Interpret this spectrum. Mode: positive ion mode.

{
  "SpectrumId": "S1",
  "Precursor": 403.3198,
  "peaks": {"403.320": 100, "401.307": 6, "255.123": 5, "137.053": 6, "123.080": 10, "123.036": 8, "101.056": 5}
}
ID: Tentative composition C26H43O3+. A better scan would help confirm this. Elutes at 583 s.

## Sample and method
Organism: Homo sapiens
Mass spectrometer: maXis
Sample: blank injection
Study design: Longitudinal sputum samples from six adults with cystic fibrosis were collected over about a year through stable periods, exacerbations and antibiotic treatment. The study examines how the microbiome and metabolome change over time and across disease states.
Clinical group: cystic fibrosis
Method: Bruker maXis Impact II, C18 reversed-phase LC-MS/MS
Extract: ethyl acetate and methanol
Material: sputum
Project: Longitudinal CF Sputum Samples
Keywords: Cystic Fibrosis
